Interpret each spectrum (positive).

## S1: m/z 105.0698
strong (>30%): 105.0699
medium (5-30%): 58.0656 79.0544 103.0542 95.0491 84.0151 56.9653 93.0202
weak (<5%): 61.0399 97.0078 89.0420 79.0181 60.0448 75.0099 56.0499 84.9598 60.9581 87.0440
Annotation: Composition C8H9+; not identified further. Possibly formed in the source. tR 540 s.

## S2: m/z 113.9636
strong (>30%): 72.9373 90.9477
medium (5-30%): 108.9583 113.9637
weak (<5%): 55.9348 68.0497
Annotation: Probably not a sample metabolite as such: iron adduct ion, FeC2H4NO+. (p = 0.97). tR 542 s.

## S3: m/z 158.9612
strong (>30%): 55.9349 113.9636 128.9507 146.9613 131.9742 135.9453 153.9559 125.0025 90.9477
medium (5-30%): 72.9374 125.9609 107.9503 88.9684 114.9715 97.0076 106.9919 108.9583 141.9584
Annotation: Reads as inorganic or metal-containing ion. (p = 0.80). tR 544 s.

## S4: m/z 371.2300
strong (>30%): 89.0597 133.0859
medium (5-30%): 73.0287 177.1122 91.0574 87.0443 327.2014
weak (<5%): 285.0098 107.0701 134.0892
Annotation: [M+H]+ of C16H34O9; probably Octaethylene glycol, OCCOCCOCCOCCOCCOCCOCCOCCO or a near isomer. (p = 0.77). tR 536 s.
Peak assignments: 327.2014 = C14H31O8+ loss of C2H4O | 177.1122 = C8H17O4+ | 133.0859 = C6H13O3+ | 89.0597 = C4H9O2+ | 87.0443 = C4H7O2+ | 73.0287 = C3H5O2+
Structure candidates for C16H34O9 [M+H]+, most likely first: 33% Octaethylene glycol, OCCOCCOCCOCCOCCOCCOCCOCCO | 67% not listed

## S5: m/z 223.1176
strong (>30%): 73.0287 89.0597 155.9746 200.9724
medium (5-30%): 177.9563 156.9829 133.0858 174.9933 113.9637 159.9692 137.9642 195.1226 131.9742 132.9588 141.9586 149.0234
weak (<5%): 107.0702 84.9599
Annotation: [M+H]+ of C9H18O6; a weak lead is 2-[2-[2-(2-hydroxyethoxy)ethoxy]ethoxy]ethyl formate, O=COCCOCCOCCOCCO or something close to it. (p = 0.52). tR 543 s.
Peak assignments: 195.1226 = C8H19O5+ loss of CO | 133.0858 = C6H13O3+ loss of C3H6O3 | 89.0597 = C4H9O2+ | 73.0287 = C3H5O2+
Structure candidates for C9H18O6 [M+H]+, most likely first: 45% 2-[2-[2-(2-hydroxyethoxy)ethoxy]ethoxy]ethyl formate, O=COCCOCCOCCOCCO | 55% not listed

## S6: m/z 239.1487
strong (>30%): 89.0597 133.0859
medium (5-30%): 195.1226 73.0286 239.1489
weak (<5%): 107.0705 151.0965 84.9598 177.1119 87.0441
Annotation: [M+H]+ of C10H22O6, probably pentaethylene glycol, OCCOCCOCCOCCOCCO. (p = 0.88). tR 542 s.
Peak assignments: 239.1489 = precursor | 195.1226 = C8H19O5+ loss of C2H4O | 133.0859 = C6H13O3+ | 107.0705 = C4H11O3+ | 89.0597 = C4H9O2+ | 73.0286 = C3H5O2+
Structure candidates for C10H22O6 [M+H]+, most likely first: 88% pentaethylene glycol, OCCOCCOCCOCCOCCO | 12% not listed

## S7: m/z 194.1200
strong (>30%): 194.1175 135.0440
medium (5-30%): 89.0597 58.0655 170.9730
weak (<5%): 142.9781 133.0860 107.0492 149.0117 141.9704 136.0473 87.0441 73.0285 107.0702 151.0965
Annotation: Ion C11H16NO2+, likely [M+H]+ of C11H15NO2; structure open. (p = 0.84). tR 540 s.
Peak assignments: 194.1175 = precursor | 135.0440 = C8H7O2+ loss of C3H9N | 107.0492 = C7H7O+ loss of C4H9NO | 58.0655 = C3H8N+
Structure candidates for C11H15NO2 [M+H]+, most likely first: 20% Butyl 4-aminobenzoate, CCCCOC(=O)c1ccc(N)cc1 | 4% pentyl pyridine-4-carboxylate, CCCCCOC(=O)c1ccncc1 | 76% not listed

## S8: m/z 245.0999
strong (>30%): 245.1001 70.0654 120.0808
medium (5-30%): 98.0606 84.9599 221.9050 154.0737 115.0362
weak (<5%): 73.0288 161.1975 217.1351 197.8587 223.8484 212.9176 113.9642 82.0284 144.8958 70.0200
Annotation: Reads as inorganic or metal-containing ion. This scan alone may not settle the call. (p = 0.77). tR 538 s.

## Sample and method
Source given for the study: environmental samples
Mass spectrometer: Q Exactive
Preparation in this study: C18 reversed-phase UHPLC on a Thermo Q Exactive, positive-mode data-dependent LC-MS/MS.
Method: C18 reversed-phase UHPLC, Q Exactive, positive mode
Project: EMP 500 Metabolomics
MassIVE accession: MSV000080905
